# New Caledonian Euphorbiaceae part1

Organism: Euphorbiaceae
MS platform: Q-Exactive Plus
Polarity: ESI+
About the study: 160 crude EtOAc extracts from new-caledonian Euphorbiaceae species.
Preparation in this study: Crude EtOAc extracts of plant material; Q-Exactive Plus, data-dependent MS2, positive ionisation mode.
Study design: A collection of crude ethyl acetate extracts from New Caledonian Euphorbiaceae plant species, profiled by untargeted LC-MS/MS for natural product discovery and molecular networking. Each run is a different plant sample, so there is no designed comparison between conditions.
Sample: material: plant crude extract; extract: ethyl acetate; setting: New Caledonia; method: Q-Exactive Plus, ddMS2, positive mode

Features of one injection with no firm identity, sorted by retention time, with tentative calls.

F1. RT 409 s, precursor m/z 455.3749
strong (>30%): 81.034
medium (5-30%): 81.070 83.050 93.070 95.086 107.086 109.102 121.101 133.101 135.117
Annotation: Small ions: 109.102 C8H13+, 107.086 C8H11+, 95.086 C7H11+, 93.070 C7H9+, 83.050 C5H7O+, 81.070 C6H9+, 81.034 C5H5O+.

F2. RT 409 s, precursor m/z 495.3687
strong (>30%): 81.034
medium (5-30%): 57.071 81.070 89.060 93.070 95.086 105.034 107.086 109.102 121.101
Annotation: Small ions: 109.102 C8H13+, 107.086 C8H11+, 95.086 C7H11+, 93.070 C7H9+, 89.060 C4H9O2+, 81.070 C6H9+, 81.034 C5H5O+.

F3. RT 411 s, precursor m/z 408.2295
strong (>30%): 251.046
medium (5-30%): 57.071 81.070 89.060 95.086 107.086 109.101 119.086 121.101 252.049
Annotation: Small ions: 119.086 C9H11+, 109.101 C8H13+, 107.086 C8H11+, 95.086 C7H11+, 89.060 C4H9O2+, 81.070 C6H9+, 57.071 C4H9+.

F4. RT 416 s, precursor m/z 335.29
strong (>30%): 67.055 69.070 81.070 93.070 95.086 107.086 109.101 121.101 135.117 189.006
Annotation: Small ions: 109.101 C8H13+, 107.086 C8H11+, 95.086 C7H11+, 93.070 C7H9+, 81.070 C6H9+, 69.070 C5H9+, 67.055 C5H7+.

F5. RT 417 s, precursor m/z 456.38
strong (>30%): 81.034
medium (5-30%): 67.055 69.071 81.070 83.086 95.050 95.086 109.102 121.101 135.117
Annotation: Small ions: 109.102 C8H13+, 95.086 C7H11+, 95.050 C6H7O+, 83.086 C6H11+, 81.070 C6H9+, 81.034 C5H5O+.

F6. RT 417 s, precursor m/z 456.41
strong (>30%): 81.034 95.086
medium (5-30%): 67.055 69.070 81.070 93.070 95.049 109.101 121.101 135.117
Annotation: Small ions: 109.101 C8H13+, 95.086 C7H11+, 95.049 C6H7O+, 93.070 C7H9+, 81.070 C6H9+, 81.034 C5H5O+, 69.070 C5H9+, 67.055 C5H7+.

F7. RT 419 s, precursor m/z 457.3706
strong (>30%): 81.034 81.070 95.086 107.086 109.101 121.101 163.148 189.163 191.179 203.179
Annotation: Small ions: 163.148 C12H19+, 109.101 C8H13+, 107.086 C8H11+, 95.086 C7H11+, 81.070 C6H9+, 81.034 C5H5O+.

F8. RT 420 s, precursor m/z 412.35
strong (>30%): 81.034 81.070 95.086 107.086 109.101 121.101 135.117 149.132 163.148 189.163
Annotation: Small ions: 163.148 C12H19+, 149.132 C11H17+, 109.101 C8H13+, 107.086 C8H11+, 95.086 C7H11+, 81.070 C6H9+, 81.034 C5H5O+.

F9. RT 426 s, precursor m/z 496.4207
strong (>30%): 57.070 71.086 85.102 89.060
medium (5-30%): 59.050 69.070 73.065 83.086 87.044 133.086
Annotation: Small ions: 89.060 C4H9O2+, 87.044 C4H7O2+, 85.102 C6H13+, 83.086 C6H11+, 73.065 C4H9O+, 71.086 C5H11+, 69.070 C5H9+, 59.050 C3H7O+, 57.070 C4H9+. Possible markers: 89.060 (polyethylene glycol unit).

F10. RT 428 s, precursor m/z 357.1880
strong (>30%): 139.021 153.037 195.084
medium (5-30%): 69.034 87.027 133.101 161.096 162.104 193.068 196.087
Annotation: Small ions: 69.034 C4H5O+.

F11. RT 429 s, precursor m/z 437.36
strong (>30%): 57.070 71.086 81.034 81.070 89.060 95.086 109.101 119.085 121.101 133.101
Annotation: Small ions: 119.085 C9H11+, 109.101 C8H13+, 95.086 C7H11+, 89.060 C4H9O2+, 81.070 C6H9+, 81.034 C5H5O+, 71.086 C5H11+, 57.070 C4H9+. Possible markers: 89.060 (polyethylene glycol unit).

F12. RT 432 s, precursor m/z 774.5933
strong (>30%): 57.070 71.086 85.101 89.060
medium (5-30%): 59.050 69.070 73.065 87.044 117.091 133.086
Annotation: Small ions: 117.091 C6H13O2+, 89.060 C4H9O2+, 87.044 C4H7O2+, 85.101 C6H13+, 73.065 C4H9O+, 71.086 C5H11+, 69.070 C5H9+, 59.050 C3H7O+, 57.070 C4H9+. Possible markers: 89.060 (polyethylene glycol unit).

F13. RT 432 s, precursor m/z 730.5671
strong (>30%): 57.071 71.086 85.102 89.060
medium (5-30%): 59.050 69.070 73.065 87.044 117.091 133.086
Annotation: Small ions: 117.091 C6H13O2+, 89.060 C4H9O2+, 87.044 C4H7O2+, 85.102 C6H13+, 73.065 C4H9O+, 71.086 C5H11+, 69.070 C5H9+, 59.050 C3H7O+, 57.071 C4H9+. Possible markers: 89.060 (polyethylene glycol unit).

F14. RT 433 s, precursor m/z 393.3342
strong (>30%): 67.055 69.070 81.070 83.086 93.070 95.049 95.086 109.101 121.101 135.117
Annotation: Small ions: 109.101 C8H13+, 95.086 C7H11+, 95.049 C6H7O+, 93.070 C7H9+, 83.086 C6H11+, 81.070 C6H9+, 69.070 C5H9+, 67.055 C5H7+.

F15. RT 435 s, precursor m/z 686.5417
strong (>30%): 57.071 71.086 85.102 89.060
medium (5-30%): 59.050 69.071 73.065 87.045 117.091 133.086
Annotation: Small ions: 117.091 C6H13O2+, 89.060 C4H9O2+, 87.045 C4H7O2+, 85.102 C6H13+, 73.065 C4H9O+, 71.086 C5H11+, 69.071 C5H9+. Possible markers: 89.060 (polyethylene glycol unit).
